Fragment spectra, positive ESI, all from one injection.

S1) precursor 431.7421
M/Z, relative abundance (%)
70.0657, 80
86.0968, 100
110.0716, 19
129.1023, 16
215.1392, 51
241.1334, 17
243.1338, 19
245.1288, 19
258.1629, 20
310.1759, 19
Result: Small ions: 129.1023 C6H13N2O+, 110.0716 C5H8N3+, 86.0968 C5H12N+, 70.0657 C4H8N+. tR 10.0 min.

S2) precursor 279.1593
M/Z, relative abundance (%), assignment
57.0703, 9, C4H9+
81.0702, 7, C6H9+ (loss of C10H14O4)
86.0965, 6, 
149.0232, 100, C8H5O3+ (loss of C8H18O)
150.0263, 5, 
Result: Likely formula C16H22O4 ([M+H]+, ion C16H23O4+). Likely class: Benzene and substituted derivatives. tR 9.8 min.
Possible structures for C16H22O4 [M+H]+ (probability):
- Dibutyl phthalate, CCCCOC(=O)c1ccccc1C(=O)OCCCC: 0.30
- Diisobutyl phthalate, CC(C)COC(=O)c1ccccc1C(=O)OCC(C)C: 0.09
- something else: 0.61

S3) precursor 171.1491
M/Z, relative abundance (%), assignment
55.0549, 4, C4H7+ (loss of C5H12N2O)
65.0962, 7, 
69.0704, 9, C5H9+ (loss of C4H10N2O)
72.0449, 28, C3H6NO+ (loss of C6H13N)
83.0859, 9, C6H11+ (loss of C3H8N2O)
84.9600, 3, 
89.0713, 61, C3H9N2O+ (loss of C6H10)
125.1325, 3, 
144.9659, 3, 
171.1492, 100, C9H19N2O+ precursor
Result: Tentatively 3-Cyclohexyl-1,1-dimethylurea, CN(C)C(=O)NC1CCCCC1 (C9H18N2O, [M+H]+). tR 9.9 min.
Possible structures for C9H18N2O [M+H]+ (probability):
- 3-Cyclohexyl-1,1-dimethylurea, CN(C)C(=O)NC1CCCCC1: 0.61
- something else: 0.39

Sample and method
Source: Pavona decussata
MS platform: ThermoTM Q-ExactiveTM mass spectrometer
Preparation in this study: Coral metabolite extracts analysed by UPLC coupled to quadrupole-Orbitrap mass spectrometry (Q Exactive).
Material: coral
Project: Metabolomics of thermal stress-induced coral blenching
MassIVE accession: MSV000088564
